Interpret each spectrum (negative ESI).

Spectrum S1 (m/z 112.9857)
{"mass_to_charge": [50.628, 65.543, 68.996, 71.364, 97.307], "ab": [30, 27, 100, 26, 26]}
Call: The ion is C2F3O2-. A better scan would help confirm this. Observed at 12.9 min. CE 40.

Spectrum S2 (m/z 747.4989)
{"mass_to_charge": [59.014, 78.959, 125.001, 152.996, 181.027, 229.196, 255.233, 283.243, 303.800, 327.233, 328.237, 419.257, 437.267, 747.500], "ab": [4, 21, 10, 2, 6, 5, 88, 36, 1, 100, 1, 3, 17, 17], "assignment": ["C2H3O2-", "O3P-", "C2H6O4P-", "", "C5H10O5P-", "C17H25-", "C16H31O2-", "C21H31-", "", "", "", "", "", "C43H72O8P- precursor"]}
Call: C43H72O8P-; most likely C43H73O8P as [M-H]-. No structure assigned. Likely class: Glycerophospholipids. (p = 0.97). Observed at 12.7 min. CE 40.
Possible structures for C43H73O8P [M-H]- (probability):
- 30% CCC=CCC=CCC=CCC=CCC=CCC=CCCC(=O)OC(COC(=O)CCCCCCCCCCCCCCC)COP(=O)(O)OCC
- 12% CCC=CCC=CCC=CCC=CCC=CCCCC(=O)OC(COC(=O)CCCCCCCC=CCCCCCCCC)COP(=O)(O)OCC
- 4% CCC=CCC=CCC=CCC=CCC=CCC=CCCC(=O)OCC(COP(=O)(O)OCC)OC(=O)CCCCCCCCCCCCCCC (in silico)
- 54% something else

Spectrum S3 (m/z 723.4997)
{"mass_to_charge": [78.959, 125.001, 181.027, 279.233, 461.267, 723.498], "ab": [6, 3, 2, 100, 3, 6], "assignment": ["O3P-", "", "", "C18H31O2-", "", "C41H72O8P- precursor"]}
Call: [M-H]- of C41H73O8P; probably CCCCCC=CCC=CCCCCCCCC(=O)OCC(COP(=O)(O)OCC)OC(=O)CCCCCCCC=CCC=CCCCCC or a near isomer. (p = 0.72). Observed at 12.1 min. CE 40.

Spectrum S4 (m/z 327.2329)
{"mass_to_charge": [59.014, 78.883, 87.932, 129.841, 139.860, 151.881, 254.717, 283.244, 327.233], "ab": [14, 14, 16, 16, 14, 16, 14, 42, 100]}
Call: Best ion formula, uncertain: C22H31O2-. A better scan would help confirm this. Observed at 12.4 min. CE 40.

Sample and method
Species: Homo sapiens
Instrument: Thermo Q Exactive HF-X Orbitrap
Material: monocytes (cultured cells)
Treatment: beta-glucan plus physiologic carbon sources
Method: reversed phase C18, negative mode
Sample metadata: sample source: Cultured cells; chromatography: Reversed phase; ACQUITY UPLC BEH C18 (100 x 2.1mm,1.7um)
Data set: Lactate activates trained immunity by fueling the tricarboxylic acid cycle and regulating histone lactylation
